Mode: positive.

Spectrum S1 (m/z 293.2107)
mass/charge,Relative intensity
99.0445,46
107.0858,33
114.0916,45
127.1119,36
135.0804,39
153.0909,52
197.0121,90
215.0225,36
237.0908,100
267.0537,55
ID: C18H29O3+; most likely C18H28O3 as [M+H]+. No structure assigned. Confidence 0.92. Observed at 3.0 min.
Peaks:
- 153.0909 = C9H13O2+ (loss of C9H16O)
- 127.1119 = C8H15O+ (loss of C10H14O2)
- 107.0858 = C8H11+ (loss of C10H18O3)
- 99.0445 = C5H7O2+ (loss of C13H22O)

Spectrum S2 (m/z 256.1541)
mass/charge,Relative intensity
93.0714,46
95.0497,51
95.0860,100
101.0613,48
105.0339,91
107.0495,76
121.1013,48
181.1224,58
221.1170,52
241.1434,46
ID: C13H22NO4+; most likely C13H18O4 as [M+NH4]+. No structure assigned. Confidence 0.81. Observed at 3.0 min.
Peaks:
- 221.1170 = C13H17O3+ (loss of H2O + NH3)
- 181.1224 = C11H17O2+ (loss of C2H5NO2)
- 121.1013 = C9H13+ (loss of C4H9NO4)
- 107.0495 = C7H7O+ (loss of C6H15NO3)
- 105.0339 = C7H5O+ (loss of C6H17NO3)
- 95.0860 = C7H11+ (loss of C6H11NO4)
- 95.0497 = C6H7O+ (loss of C7H15NO3)

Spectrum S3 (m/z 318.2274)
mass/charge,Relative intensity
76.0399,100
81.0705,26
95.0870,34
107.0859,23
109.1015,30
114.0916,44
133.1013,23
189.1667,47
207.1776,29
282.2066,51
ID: C16H32NO5+; most likely C16H31NO5 as [M+H]+. No structure assigned. Confidence 0.86. Observed at 3.0 min.
Peaks:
- 282.2066 = C16H28NO3+ (loss of 2 H2O)
- 133.1013 = C10H13+ (loss of C6H19NO5)
- 114.0916 = C6H12NO+
- 109.1015 = C8H13+
- 107.0859 = C8H11+
- 81.0705 = C6H9+
- 76.0399 = C2H6NO2+

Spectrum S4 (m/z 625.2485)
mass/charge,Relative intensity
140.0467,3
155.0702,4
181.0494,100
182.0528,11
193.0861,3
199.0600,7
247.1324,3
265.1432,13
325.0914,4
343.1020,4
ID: Tentatively COc1cc(C(=O)OCC2OC(OC3CC4(C)COC(C)(C3)C4(O)C=CC(C)=CC(=O)O)C(O)C(O)C2O)cc(OC)c1O or a related isomer (C30H40O14, [M+H]+). Class: Tannins. Confidence 0.64. Observed at 3.0 min.
Possible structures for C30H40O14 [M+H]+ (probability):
- COc1cc(C(=O)OCC2OC(OC3CC4(C)COC(C)(C3)C4(O)C=CC(C)=CC(=O)O)C(O)C(O)C2O)cc(OC)c1O: 0.64
- none of these: 0.36
Peaks:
- 343.1020 = C15H19O9+
- 265.1432 = C15H21O4+
- 199.0600 = C9H11O5+
- 181.0494 = C9H9O4+
- 155.0702 = C8H11O3+

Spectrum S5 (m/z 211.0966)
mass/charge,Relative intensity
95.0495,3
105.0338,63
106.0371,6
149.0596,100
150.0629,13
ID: Likely 2-(2-Hydroxyethoxy)ethyl benzoate, O=C(OCCOCCO)c1ccccc1 (C11H14O4, [M+H]+). Class: Benzene and substituted derivatives. Confidence 0.76. Observed at 3.0 min.
Possible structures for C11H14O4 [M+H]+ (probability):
- 2-(2-Hydroxyethoxy)ethyl benzoate, O=C(OCCOCCO)c1ccccc1: 0.76
- none of these: 0.24
Peaks:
- 149.0596 = C9H9O2+ (piece *CCOC(=O)c1ccccc1)
- 105.0338 = C7H5O+ benzoyl

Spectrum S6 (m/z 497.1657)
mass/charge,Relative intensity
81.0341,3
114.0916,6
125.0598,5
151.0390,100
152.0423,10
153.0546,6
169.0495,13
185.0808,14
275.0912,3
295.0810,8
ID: Tentatively COc1cc(C(=O)OCC2OC(Oc3cc(OC)c(OC)c(OC)c3)C(O)C(O)C2O)ccc1O or a related isomer (C23H28O12, [M+H]+). Class: Tannins. Confidence 0.53. Observed at 3.0 min.
Possible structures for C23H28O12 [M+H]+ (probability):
- COc1cc(C(=O)OCC2OC(Oc3cc(OC)c(OC)c(OC)c3)C(O)C(O)C2O)ccc1O: 0.53
- none of these: 0.47
Peaks:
- 295.0810 = C14H15O7+
- 185.0808 = C9H13O4+
- 169.0495 = C8H9O4+
- 153.0546 = C8H9O3+
- 151.0390 = C8H7O3+
- 125.0598 = C7H9O2+

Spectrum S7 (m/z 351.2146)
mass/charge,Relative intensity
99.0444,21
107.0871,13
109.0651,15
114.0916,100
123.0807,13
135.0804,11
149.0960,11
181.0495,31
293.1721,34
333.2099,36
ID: Small ions: 114.0916 C6H12NO+, 109.0651 C7H9O+, 99.0444 C5H7O2+. No confident formula. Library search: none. Observed at 3.0 min.

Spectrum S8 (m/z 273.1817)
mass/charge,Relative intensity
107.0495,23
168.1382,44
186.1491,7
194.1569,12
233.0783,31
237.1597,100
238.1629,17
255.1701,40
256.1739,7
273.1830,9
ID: Ion formula probably C13H25N2O4+. Confidence 0.62. Observed at 3.0 min.
Peaks:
- 273.1830 = precursor
- 255.1701 = C13H23N2O3+ (loss of H2O)
- 237.1597 = C13H21N2O2+ (loss of 2 H2O)
- 186.1491 = C10H20NO2+ (loss of C3H5NO2)
- 168.1382 = C10H18NO+ (loss of C3H7NO3)
- 107.0495 = C7H7O+ (loss of C6H18N2O3)

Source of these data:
Listed for the study as a whole: Homo sapiens, environmental samples
Mass spectrometer: Orbitrap (Q-Exactive)
Preparation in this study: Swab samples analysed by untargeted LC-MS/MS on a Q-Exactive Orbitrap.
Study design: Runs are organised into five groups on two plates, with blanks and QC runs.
Sample: material: swab
Accession: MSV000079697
